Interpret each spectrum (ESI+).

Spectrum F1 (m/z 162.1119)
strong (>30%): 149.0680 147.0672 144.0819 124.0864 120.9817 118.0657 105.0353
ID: Tentative composition C7H16NO3+. Some main peaks are unassigned, so the spectrum may be mixed. The spectrum may be mixed. Eluted at 12.8 min. Energy setting: 15.

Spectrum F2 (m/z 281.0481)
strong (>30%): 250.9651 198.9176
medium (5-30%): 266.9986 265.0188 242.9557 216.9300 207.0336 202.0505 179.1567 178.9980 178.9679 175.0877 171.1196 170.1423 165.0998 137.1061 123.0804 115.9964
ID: Formula: undetermined. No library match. Eluted at 11.9 min. Energy setting: 15.

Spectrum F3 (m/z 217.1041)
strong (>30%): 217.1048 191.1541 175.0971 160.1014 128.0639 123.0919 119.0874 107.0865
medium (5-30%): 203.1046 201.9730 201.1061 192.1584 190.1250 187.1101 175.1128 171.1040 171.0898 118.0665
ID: Small ions: 107.0865 C8H11+. Formula: undetermined. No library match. Eluted at 24.8 min. Energy setting: 15.

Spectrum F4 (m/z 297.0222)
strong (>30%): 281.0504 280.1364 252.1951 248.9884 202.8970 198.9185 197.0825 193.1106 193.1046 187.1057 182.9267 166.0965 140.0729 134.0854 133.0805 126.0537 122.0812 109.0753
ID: Formula: undetermined. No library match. Eluted at 12.5 min. Energy setting: 15.

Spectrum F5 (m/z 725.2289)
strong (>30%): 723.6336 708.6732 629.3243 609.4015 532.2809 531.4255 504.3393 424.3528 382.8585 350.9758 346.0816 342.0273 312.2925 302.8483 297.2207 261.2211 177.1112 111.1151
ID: Tentative composition C33H41O18+. A better scan would help confirm this. Some main peaks are unassigned, so the spectrum may be mixed. The spectrum may be mixed. Eluted at 20.1 min. Energy setting: 15.

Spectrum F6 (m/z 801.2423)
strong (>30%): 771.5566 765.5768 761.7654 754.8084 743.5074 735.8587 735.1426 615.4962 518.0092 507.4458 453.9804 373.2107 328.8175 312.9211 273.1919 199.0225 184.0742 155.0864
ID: Small ions: 155.0864 C12H11+. Formula: undetermined. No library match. Eluted at 21.3 min. Energy setting: 15.

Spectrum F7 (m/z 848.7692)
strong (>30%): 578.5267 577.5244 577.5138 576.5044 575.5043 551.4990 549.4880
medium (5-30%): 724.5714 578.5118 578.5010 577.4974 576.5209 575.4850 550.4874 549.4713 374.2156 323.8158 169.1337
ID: Composition C53H102NO6+; not identified further. A better scan would help confirm this. The spectrum may be mixed. Eluted at 18.9 min. Energy setting: 15.

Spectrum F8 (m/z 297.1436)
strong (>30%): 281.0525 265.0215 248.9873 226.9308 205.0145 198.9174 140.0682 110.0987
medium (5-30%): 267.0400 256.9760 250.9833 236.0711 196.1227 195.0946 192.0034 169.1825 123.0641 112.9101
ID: Tentative composition C14H21N2O5+. The call may need more than this one scan. Some main peaks are unassigned, so the spectrum may be mixed. The spectrum may be mixed. Eluted at 11.6 min. Energy setting: 15.

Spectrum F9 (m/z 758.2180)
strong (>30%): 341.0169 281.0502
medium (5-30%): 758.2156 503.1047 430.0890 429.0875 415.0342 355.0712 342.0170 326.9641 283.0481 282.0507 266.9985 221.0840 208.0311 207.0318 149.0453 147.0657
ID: Likely siloxane background ion. Eluted at 16.4 min. Energy setting: 15.

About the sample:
Acquired on: Waters SYNAPT G2-S
